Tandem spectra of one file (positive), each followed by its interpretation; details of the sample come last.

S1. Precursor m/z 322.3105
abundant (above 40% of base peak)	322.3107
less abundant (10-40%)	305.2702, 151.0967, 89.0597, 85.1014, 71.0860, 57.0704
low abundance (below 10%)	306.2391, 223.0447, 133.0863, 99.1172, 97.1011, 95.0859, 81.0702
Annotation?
Tentative composition C21H40NO+. Another ion of the same compound would help confirm this. Retention time: 324 s.

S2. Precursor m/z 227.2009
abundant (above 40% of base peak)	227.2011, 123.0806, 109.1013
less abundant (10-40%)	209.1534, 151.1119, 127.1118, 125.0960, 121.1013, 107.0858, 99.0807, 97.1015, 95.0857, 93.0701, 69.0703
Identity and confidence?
C14H27O2+; most likely C14H26O2 as [M+H]+. No structure assigned. Retention time: 289 s.
Peak formulas, by exact mass: 69.0703: C5H9+; 93.0701: C7H9+; 95.0857: C7H11+; 97.1015: C7H13+; 99.0807: C6H11O+; 107.0858: C8H11+; 109.1013: C8H13+; 121.1013: C9H13+; 123.0806: C8H11O+; 125.0960: C8H13O+; 127.1118: C8H15O+; 227.2011: C14H27O2+ (precursor)

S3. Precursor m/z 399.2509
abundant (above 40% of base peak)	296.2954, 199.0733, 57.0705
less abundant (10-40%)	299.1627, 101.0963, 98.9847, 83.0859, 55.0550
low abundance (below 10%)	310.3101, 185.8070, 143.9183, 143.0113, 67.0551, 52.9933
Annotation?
[M+H]+ of C18H39O7P, probably Tri(butoxyethyl)phosphate, CCCCOCCOP(=O)(OCCOCCCC)OCCOCCCC. Class: Organic phosphoric acids and derivatives. Retention time: 329 s.
Peak formulas, by exact mass: 55.0550: C4H7+; 57.0705: C4H9+ (piece *CCCC); 67.0551: C5H7+; 83.0859: C6H11+; 98.9847: H4O4P+; 101.0963: C6H13O+ (piece *CCOCCCC); 143.0113: C2H8O5P+; 199.0733: C6H16O5P+; 299.1627: C12H28O6P+ (piece *OP(=O)(OCCOCCCC)OCCOCCCC)
Possible structures for C18H39O7P [M+H]+ (probability): 80% Tri(butoxyethyl)phosphate, CCCCOCCOP(=O)(OCCOCCCC)OCCOCCCC; 5% tris[2-(2-methylpropoxy)ethyl] phosphate, CC(C)COCCOP(=O)(OCCOCC(C)C)OCCOCC(C)C; 15% none of these

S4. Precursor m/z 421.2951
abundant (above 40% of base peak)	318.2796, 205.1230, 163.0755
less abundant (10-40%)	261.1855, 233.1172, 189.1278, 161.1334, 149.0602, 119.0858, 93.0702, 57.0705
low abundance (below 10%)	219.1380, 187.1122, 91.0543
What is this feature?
C25H41O5+; most likely C25H40O5 as [M+H]+. No structure assigned. Retention time: 289 s.
Peak formulas, by exact mass: 57.0705: C4H9+; 91.0543: C7H7+; 93.0702: C7H9+; 119.0858: C9H11+; 149.0602: C9H9O2+; 161.1334: C12H17+; 163.0755: C10H11O2+; 187.1122: C13H15O+; 189.1278: C13H17O+; 205.1230: C13H17O2+; 219.1380: C14H19O2+; 233.1172: C14H17O3+; 261.1855: C17H25O2+

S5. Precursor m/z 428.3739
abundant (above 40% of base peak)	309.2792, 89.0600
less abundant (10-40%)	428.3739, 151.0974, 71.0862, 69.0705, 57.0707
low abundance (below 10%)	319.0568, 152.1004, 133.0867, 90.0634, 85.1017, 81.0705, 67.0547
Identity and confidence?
Tentative composition C25H50NO4+. A better scan would help confirm this. Retention time: 347 s.
Peak formulas, by exact mass: 57.0707: C4H9+; 67.0547: C5H7+; 69.0705: C5H9+; 71.0862: C5H11+; 81.0705: C6H9+; 85.1017: C6H13+; 151.0974: C6H15O4+; 309.2792: C20H37O2+; 428.3739: C25H50NO4+ (precursor)
Possible structures (probability): 25% CCCCCCCCC=CCCCCCCCC(=O)OCC[N+](C)(CCO)CCO as [M]+; 8% CCCCCCCCC=CCCCCCCCC(=O)OCC[N+](C)(C)CC(O)CO as [M]+; 3% 2-(2-methylbutanoyloxy)ethyl (E)-octadec-9-enoate, CCCCCCCCC=CCCCCCCCC(=O)OCCOC(=O)C(C)CC as [M+NH4]+; 64% none of these

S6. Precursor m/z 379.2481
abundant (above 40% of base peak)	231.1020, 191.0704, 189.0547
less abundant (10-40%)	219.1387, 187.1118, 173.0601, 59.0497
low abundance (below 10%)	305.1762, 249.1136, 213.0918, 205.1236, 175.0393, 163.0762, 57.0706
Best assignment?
C22H35O5+; most likely C22H34O5 as [M+H]+. No structure assigned. Retention time: 290 s.
Peak formulas, by exact mass: 57.0706: C4H9+; 59.0497: C3H7O+; 163.0762: C10H11O2+; 173.0601: C11H9O2+; 175.0393: C10H7O3+; 187.1118: C13H15O+; 189.0547: C11H9O3+; 191.0704: C11H11O3+; 219.1387: C14H19O2+

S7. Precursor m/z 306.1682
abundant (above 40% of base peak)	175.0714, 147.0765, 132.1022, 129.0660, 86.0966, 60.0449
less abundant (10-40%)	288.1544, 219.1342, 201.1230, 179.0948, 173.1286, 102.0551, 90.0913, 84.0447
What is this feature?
Small ions: 173.1286 C8H17N2O2+, 132.1022 C6H14NO2+, 129.0660 C5H9N2O2+, 102.0551 C4H8NO2+, 90.0913 C4H12NO+, 86.0966 C5H12N+, 84.0447 C4H6NO+, 60.0449 C2H6NO+. No formula scored well. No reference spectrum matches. Retention time: 29 s.

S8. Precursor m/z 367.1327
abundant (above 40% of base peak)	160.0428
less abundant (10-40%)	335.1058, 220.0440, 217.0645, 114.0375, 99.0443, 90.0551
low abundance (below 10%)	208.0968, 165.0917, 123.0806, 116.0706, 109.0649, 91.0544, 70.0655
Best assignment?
[M+H]+ of C17H22N2O5S; best candidate, uncertain: COC(=O)C(NC(=O)Cc1ccccc1)C1NC(C(=O)O)C(C)(C)S1. Retention time: 209 s.
Peak formulas, by exact mass: 70.0655: C4H8N+; 90.0551: C3H8NO2+; 91.0544: C7H7+; 99.0443: C5H7O2+; 109.0649: C7H9O+; 114.0375: C5H8NS+; 116.0706: C5H10NO2+; 123.0806: C8H11O+; 160.0428: C6H10NO2S+; 165.0917: C10H13O2+; 208.0968: C11H14NO3+; 335.1058: C16H19N2O4S+ (loss of CH4O)
Possible structures for C17H22N2O5S [M+H]+ (probability): 60% COC(=O)C(NC(=O)Cc1ccccc1)C1NC(C(=O)O)C(C)(C)S1; 40% none of these

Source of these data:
Organism or sample type: Homo sapiens
Instrument: Q Exactive
Run details: material: skin swab
Dataset: Pharm vs Control Skin study
